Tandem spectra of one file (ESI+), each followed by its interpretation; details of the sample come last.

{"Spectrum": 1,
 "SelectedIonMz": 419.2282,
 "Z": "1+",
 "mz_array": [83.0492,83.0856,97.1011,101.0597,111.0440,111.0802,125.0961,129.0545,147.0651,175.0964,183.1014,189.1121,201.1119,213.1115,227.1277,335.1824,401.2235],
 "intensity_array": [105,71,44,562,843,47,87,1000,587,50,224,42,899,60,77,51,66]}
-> [M+H]+ of C20H34O9; best candidate, uncertain: (AA-BD)2 linear, O=C(O)CCCCC(=O)OCCCCOC(=O)CCCCC(=O)OCCCCO. Likely class: Hydroxy acids and derivatives. RT 4.1 min.
Peak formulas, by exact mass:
- 227.1277 = C12H19O4+ loss of C8H16O5
- 213.1115 = C11H17O4+
- 201.1119 = C10H17O4+
- 189.1121 = C9H17O4+
- 183.1014 = C10H15O3+
- 175.0964 = C8H15O4+
- 147.0651 = C6H11O4+
- 129.0545 = C6H9O3+
- 125.0961 = C8H13O+
- 111.0802 = C7H11O+
- 111.0440 = C6H7O2+
- 101.0597 = C5H9O2+
- 97.1011 = C7H13+
- 83.0856 = C6H11+
- 83.0492 = C5H7O+
Candidates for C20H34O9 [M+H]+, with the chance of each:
- 0.60 (AA-BD)2 linear, O=C(O)CCCCC(=O)OCCCCOC(=O)CCCCC(=O)OCCCCO
- 0.40 something else

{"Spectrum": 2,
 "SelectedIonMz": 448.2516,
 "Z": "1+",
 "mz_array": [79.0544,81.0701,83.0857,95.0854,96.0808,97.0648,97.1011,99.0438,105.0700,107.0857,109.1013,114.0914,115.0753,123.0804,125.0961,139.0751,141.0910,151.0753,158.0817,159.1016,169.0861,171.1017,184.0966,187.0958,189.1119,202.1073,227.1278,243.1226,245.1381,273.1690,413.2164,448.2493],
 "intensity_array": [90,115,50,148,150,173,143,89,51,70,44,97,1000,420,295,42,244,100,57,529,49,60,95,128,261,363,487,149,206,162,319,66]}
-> By mass alone: 171.1017 C9H15O3+, 159.1016 C8H15O3+, 158.0817 C7H12NO3+, 141.0910 C8H13O2+, 125.0961 C8H13O+, 123.0804 C8H11O+, 115.0753 C6H11O2+, 114.0914 C6H12NO+, 107.0857 C8H11+, 105.0700 C8H9+, 99.0438 C5H7O2+, 97.1011 C7H13+, 97.0648 C6H9O+, 96.0808 C6H10N+, 95.0854 C7H11+, 81.0701 C6H9+, 79.0544 C6H7+. Ranked ion formulas (unconfirmed): C19H39NNaO9+ (94% of fragment height). RT 4.1 min.

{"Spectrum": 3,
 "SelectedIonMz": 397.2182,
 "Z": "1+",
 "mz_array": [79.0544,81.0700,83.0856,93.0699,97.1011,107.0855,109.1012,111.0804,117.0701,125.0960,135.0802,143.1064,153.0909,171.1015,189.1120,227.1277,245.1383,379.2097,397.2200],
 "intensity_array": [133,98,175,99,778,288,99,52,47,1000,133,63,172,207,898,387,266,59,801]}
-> By mass alone: 171.1015 C9H15O3+, 143.1064 C8H15O2+, 135.0802 C9H11O+, 125.0960 C8H13O+, 111.0804 C7H11O+, 109.1012 C8H13+, 107.0855 C8H11+, 97.1011 C7H13+, 93.0699 C7H9+, 83.0856 C6H11+, 81.0700 C6H9+, 79.0544 C6H7+. RT 4.3 min.

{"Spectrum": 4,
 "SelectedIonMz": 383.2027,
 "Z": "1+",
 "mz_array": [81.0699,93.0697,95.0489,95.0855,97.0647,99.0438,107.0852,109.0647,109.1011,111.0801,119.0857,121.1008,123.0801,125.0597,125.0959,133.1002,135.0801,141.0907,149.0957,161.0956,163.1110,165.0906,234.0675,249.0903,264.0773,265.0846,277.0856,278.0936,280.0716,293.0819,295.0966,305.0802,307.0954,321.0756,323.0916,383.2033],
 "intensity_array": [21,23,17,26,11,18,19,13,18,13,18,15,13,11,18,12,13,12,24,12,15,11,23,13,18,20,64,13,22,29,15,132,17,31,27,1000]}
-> Tentative composition C18H32NaO7+. The call may need more than this one scan. RT 4.2 min.

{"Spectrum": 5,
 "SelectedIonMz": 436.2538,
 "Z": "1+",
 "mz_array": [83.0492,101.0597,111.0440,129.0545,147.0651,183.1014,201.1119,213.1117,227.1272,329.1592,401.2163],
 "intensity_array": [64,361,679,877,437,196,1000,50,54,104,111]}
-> Likely (AA-BD)2 linear, O=C(O)CCCCC(=O)OCCCCOC(=O)CCCCC(=O)OCCCCO (C20H34O9, [M+NH4]+). Likely class: Hydroxy acids and derivatives. RT 4.1 min.
Peak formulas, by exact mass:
- 401.2163 = C20H33O8+ loss of H2O + NH3
- 227.1272 = C12H19O4+
- 213.1117 = C11H17O4+
- 201.1119 = C10H17O4+
- 183.1014 = C10H15O3+
- 147.0651 = C6H11O4+ (*OC(=O)CCCCC(=O)O)
- 129.0545 = C6H9O3+
- 111.0440 = C6H7O2+
- 101.0597 = C5H9O2+ (*CCCCC(=O)O)
- 83.0492 = C5H7O+
Candidates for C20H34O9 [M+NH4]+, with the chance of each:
- 0.82 (AA-BD)2 linear, O=C(O)CCCCC(=O)OCCCCOC(=O)CCCCC(=O)OCCCCO
- 0.18 something else

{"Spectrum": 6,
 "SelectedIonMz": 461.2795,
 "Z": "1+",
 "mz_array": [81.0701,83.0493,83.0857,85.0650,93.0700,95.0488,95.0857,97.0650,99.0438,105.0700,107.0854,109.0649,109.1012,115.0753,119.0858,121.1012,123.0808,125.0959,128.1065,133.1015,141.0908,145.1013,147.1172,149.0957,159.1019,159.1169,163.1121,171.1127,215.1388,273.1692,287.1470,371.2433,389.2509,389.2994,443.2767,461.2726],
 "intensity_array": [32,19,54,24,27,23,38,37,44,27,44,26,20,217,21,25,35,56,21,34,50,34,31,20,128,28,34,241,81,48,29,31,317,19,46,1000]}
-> By mass alone: 171.1127 C8H15N2O2+, 163.1121 C11H15O+, 159.1169 C12H15+, 159.1019 C8H15O3+, 147.1172 C11H15+, 145.1013 C11H13+, 141.0908 C8H13O2+, 133.1015 C10H13+, 125.0959 C8H13O+, 123.0808 C8H11O+, 121.1012 C9H13+, 119.0858 C9H11+, 115.0753 C6H11O2+, 109.1012 C8H13+, 109.0649 C7H9O+, 107.0854 C8H11+, 105.0700 C8H9+, 99.0438 C5H7O2+, 97.0650 C6H9O+, 95.0857 C7H11+, 95.0488 C6H7O+, 93.0700 C7H9+, 85.0650 C5H9O+, 83.0857 C6H11+, 83.0493 C5H7O+, 81.0701 C6H9+. RT 4.1 min.

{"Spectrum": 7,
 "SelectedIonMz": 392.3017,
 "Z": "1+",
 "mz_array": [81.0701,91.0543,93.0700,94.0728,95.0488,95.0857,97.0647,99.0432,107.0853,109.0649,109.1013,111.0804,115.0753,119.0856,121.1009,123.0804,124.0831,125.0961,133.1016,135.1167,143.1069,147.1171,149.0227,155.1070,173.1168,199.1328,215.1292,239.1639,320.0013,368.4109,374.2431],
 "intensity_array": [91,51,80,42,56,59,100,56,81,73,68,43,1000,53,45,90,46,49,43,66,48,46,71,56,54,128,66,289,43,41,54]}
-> By mass alone: 155.1070 C9H15O2+, 135.1167 C10H15+, 123.0804 C8H11O+, 119.0856 C9H11+, 115.0753 C6H11O2+, 109.1013 C8H13+, 109.0649 C7H9O+, 107.0853 C8H11+, 97.0647 C6H9O+, 95.0857 C7H11+, 95.0488 C6H7O+, 93.0700 C7H9+, 91.0543 C7H7+, 81.0701 C6H9+. Ranked ion formulas (unconfirmed): C20H42NO6+ (80% of fragment height). RT 4.2 min.

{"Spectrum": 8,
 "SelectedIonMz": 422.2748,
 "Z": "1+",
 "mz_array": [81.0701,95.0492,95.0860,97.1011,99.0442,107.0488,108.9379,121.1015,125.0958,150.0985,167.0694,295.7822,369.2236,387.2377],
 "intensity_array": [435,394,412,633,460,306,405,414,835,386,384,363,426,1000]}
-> C20H40NO8+; most likely C20H36O8 as [M+NH4]+. No structure assigned. This scan alone may not settle the call. RT 4.2 min.
Peak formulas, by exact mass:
- 387.2377 = C20H35O7+ loss of H2O + NH3
- 167.0694 = C9H11O3+
- 125.0958 = C8H13O+
- 121.1015 = C9H13+
- 107.0488 = C7H7O+
- 99.0442 = C5H7O2+
- 97.1011 = C7H13+
- 95.0860 = C7H11+
- 95.0492 = C6H7O+
- 81.0701 = C6H9+

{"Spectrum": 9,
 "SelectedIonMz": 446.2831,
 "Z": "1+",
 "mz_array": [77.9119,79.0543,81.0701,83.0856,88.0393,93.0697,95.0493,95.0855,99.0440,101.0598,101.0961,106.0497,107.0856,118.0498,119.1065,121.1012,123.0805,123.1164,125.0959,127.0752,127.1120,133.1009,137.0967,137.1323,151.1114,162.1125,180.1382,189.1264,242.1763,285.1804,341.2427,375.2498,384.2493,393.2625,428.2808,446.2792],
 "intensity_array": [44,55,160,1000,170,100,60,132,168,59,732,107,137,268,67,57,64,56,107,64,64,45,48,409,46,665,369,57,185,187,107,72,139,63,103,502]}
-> By mass alone: 162.1125 C7H16NO3+, 137.1323 C10H17+, 127.1120 C8H15O+, 127.0752 C7H11O2+, 125.0959 C8H13O+, 123.1164 C9H15+, 123.0805 C8H11O+, 121.1012 C9H13+, 119.1065 C6H15O2+, 118.0498 C4H8NO3+, 107.0856 C8H11+, 106.0497 C3H8NO3+, 101.0961 C6H13O+, 101.0598 C5H9O2+, 99.0440 C5H7O2+, 95.0855 C7H11+, 95.0493 C6H7O+, 93.0697 C7H9+, 88.0393 C3H6NO2+, 83.0856 C6H11+, 81.0701 C6H9+, 79.0543 C6H7+. RT 4.2 min.

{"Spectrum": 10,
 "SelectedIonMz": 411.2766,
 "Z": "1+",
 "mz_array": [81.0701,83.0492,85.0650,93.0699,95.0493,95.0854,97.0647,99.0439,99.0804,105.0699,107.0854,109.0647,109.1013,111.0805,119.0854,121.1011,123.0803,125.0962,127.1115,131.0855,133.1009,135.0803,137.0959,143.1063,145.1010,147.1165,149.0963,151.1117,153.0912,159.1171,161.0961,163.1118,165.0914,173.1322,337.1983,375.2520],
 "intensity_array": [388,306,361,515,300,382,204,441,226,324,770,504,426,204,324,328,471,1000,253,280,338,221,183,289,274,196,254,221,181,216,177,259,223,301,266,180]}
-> By mass alone: 173.1322 C13H17+, 165.0914 C10H13O2+, 163.1118 C11H15O+, 159.1171 C12H15+, 153.0912 C9H13O2+, 151.1117 C10H15O+, 149.0963 C10H13O+, 147.1165 C11H15+, 145.1010 C11H13+, 137.0959 C9H13O+, 135.0803 C9H11O+, 133.1009 C10H13+, 131.0855 C10H11+, 127.1115 C8H15O+, 125.0962 C8H13O+, 123.0803 C8H11O+, 121.1011 C9H13+, 119.0854 C9H11+, 111.0805 C7H11O+, 109.1013 C8H13+, 109.0647 C7H9O+, 107.0854 C8H11+, 105.0699 C8H9+, 99.0804 C6H11O+, 99.0439 C5H7O2+, 97.0647 C6H9O+, 95.0854 C7H11+, 95.0493 C6H7O+, 93.0699 C7H9+, 85.0650 C5H9O+, 83.0492 C5H7O+, 81.0701 C6H9+. RT 4.1 min.

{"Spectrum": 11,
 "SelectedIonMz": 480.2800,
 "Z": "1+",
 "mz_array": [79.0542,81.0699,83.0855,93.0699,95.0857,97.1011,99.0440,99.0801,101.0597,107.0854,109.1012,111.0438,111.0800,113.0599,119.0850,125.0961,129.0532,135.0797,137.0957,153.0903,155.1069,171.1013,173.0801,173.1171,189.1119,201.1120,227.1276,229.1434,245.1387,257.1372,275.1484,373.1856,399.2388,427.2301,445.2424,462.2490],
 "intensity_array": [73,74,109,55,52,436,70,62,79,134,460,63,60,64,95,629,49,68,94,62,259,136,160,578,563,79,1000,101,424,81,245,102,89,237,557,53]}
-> Tentative composition C22H42NO10+. RT 4.1 min.
Peak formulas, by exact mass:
- 445.2424 = C22H37O9+ loss of H2O + NH3
- 399.2388 = C21H35O7+ loss of CH7NO3
- 275.1484 = C13H23O6+
- 257.1372 = C13H21O5+
- 245.1387 = C12H21O5+
- 229.1434 = C12H21O4+
- 227.1276 = C12H19O4+
- 201.1120 = C10H17O4+
- 189.1119 = C9H17O4+
- 173.1171 = C9H17O3+
- 173.0801 = C8H13O4+
- 171.1013 = C9H15O3+
- 155.1069 = C9H15O2+
- 153.0903 = C9H13O2+
- 137.0957 = C9H13O+
- 135.0797 = C9H11O+
- 125.0961 = C8H13O+
- 119.0850 = C9H11+
- 113.0599 = C6H9O2+
- 111.0800 = C7H11O+
- 111.0438 = C6H7O2+
- 109.1012 = C8H13+
- 107.0854 = C8H11+
- 101.0597 = C5H9O2+
- 99.0801 = C6H11O+
- 99.0440 = C5H7O2+
- 97.1011 = C7H13+
- 95.0857 = C7H11+
- 93.0699 = C7H9+
- 83.0855 = C6H11+
- 81.0699 = C6H9+
- 79.0542 = C6H7+

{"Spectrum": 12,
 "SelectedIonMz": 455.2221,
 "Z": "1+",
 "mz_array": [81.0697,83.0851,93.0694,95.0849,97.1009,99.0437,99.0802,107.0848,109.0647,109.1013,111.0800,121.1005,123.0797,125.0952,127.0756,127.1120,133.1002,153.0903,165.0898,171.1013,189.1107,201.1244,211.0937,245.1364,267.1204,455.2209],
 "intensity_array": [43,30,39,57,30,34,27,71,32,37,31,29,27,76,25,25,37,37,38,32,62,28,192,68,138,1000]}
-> By mass alone: 171.1013 C9H15O3+, 127.1120 C8H15O+, 127.0756 C7H11O2+, 121.1005 C9H13+, 109.1013 C8H13+, 109.0647 C7H9O+, 107.0848 C8H11+, 99.0802 C6H11O+, 97.1009 C7H13+, 95.0849 C7H11+, 93.0694 C7H9+, 83.0851 C6H11+, 81.0697 C6H9+. RT 4.3 min.

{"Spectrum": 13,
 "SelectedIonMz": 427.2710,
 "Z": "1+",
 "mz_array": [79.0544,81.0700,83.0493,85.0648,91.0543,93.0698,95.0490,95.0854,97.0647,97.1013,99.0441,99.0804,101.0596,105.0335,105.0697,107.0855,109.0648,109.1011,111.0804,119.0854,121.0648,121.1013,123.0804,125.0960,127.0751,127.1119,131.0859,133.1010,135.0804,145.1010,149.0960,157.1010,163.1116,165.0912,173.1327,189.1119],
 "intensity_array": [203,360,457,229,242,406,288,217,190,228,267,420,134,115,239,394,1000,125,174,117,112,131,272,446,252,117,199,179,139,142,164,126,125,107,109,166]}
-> By mass alone: 173.1327 C13H17+, 165.0912 C10H13O2+, 163.1116 C11H15O+, 157.1010 C12H13+, 149.0960 C10H13O+, 145.1010 C11H13+, 135.0804 C9H11O+, 133.1010 C10H13+, 131.0859 C10H11+, 127.1119 C8H15O+, 127.0751 C7H11O2+, 125.0960 C8H13O+, 123.0804 C8H11O+, 121.1013 C9H13+, 121.0648 C8H9O+, 119.0854 C9H11+, 111.0804 C7H11O+, 109.1011 C8H13+, 109.0648 C7H9O+, 107.0855 C8H11+, 105.0697 C8H9+, 101.0596 C5H9O2+, 99.0804 C6H11O+, 99.0441 C5H7O2+, 97.1013 C7H13+, 97.0647 C6H9O+, 95.0854 C7H11+, 95.0490 C6H7O+, 93.0698 C7H9+, 91.0543 C7H7+, 85.0648 C5H9O+, 83.0493 C5H7O+, 81.0700 C6H9+, 79.0544 C6H7+. Ranked ion formulas (unconfirmed): C24H35N4O3+ (100% of fragment height). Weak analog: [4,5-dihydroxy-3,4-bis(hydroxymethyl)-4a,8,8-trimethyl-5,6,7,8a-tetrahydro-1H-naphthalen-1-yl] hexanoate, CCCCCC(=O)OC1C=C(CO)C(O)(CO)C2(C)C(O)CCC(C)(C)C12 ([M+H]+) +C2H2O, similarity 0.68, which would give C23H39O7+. RT 4.0 min.

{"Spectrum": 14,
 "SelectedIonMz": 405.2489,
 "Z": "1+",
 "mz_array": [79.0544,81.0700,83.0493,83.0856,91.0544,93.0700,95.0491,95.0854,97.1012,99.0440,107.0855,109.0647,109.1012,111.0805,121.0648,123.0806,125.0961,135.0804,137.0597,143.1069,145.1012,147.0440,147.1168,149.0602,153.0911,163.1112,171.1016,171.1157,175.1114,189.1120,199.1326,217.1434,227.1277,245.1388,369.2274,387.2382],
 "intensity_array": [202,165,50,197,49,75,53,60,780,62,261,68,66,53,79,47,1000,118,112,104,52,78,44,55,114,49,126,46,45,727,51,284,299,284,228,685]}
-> Tentative composition C20H37O8+. RT 4.2 min.
Peak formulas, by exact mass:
- 387.2382 = C20H35O7+ loss of H2O
- 369.2274 = C20H33O6+ loss of 2 H2O
- 245.1388 = C12H21O5+ loss of C8H16O3
- 227.1277 = C12H19O4+ loss of C8H18O4
- 217.1434 = C11H21O4+ loss of C9H16O4
- 199.1326 = C11H19O3+
- 189.1120 = C9H17O4+
- 175.1114 = C12H15O+
- 171.1016 = C9H15O3+
- 163.1112 = C11H15O+
- 153.0911 = C9H13O2+
- 149.0602 = C9H9O2+
- 147.1168 = C11H15+
- 147.0440 = C9H7O2+
- 145.1012 = C11H13+
- 143.1069 = C8H15O2+
- 137.0597 = C8H9O2+
- 135.0804 = C9H11O+
- 125.0961 = C8H13O+
- 123.0806 = C8H11O+
- 121.0648 = C8H9O+
- 111.0805 = C7H11O+
- 109.1012 = C8H13+
- 109.0647 = C7H9O+
- 107.0855 = C8H11+
- 99.0440 = C5H7O2+
- 97.1012 = C7H13+
- 95.0854 = C7H11+
- 95.0491 = C6H7O+
- 93.0700 = C7H9+
- 91.0544 = C7H7+
- 83.0856 = C6H11+
- 83.0493 = C5H7O+
- 81.0700 = C6H9+
- 79.0544 = C6H7+

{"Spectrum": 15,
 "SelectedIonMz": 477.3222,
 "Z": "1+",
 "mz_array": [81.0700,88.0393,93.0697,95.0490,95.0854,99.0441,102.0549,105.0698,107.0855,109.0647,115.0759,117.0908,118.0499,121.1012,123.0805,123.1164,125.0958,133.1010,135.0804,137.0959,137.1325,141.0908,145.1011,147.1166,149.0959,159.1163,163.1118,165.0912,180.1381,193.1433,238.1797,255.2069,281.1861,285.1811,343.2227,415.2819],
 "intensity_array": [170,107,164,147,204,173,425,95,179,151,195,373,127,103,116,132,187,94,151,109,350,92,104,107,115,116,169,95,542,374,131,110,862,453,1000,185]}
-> By mass alone: 165.0912 C10H13O2+, 163.1118 C11H15O+, 159.1163 C12H15+, 149.0959 C10H13O+, 147.1166 C11H15+, 145.1011 C11H13+, 141.0908 C8H13O2+, 137.1325 C10H17+, 137.0959 C9H13O+, 135.0804 C9H11O+, 133.1010 C10H13+, 125.0958 C8H13O+, 123.1164 C9H15+, 123.0805 C8H11O+, 121.1012 C9H13+, 118.0499 C4H8NO3+, 117.0908 C6H13O2+, 115.0759 C6H11O2+, 109.0647 C7H9O+, 107.0855 C8H11+, 105.0698 C8H9+, 102.0549 C4H8NO2+, 99.0441 C5H7O2+, 95.0854 C7H11+, 95.0490 C6H7O+, 93.0697 C7H9+, 88.0393 C3H6NO2+, 81.0700 C6H9+. RT 4.1 min.

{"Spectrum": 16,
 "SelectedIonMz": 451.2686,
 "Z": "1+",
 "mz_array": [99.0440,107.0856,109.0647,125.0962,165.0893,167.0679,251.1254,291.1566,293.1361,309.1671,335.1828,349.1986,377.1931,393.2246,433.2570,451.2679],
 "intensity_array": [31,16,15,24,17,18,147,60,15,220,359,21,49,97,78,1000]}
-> Neutral losses: H2O to 433.2570. By mass alone: 125.0962 C8H13O+, 99.0440 C5H7O2+. RT 4.1 min.

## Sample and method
Source given for the study: Homo sapiens
Instrument: Q Exactive
Study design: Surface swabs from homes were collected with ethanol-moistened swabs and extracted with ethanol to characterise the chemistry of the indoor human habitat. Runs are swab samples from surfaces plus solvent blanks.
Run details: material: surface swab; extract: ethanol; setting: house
Title: Homechem LCMS data
Keywords: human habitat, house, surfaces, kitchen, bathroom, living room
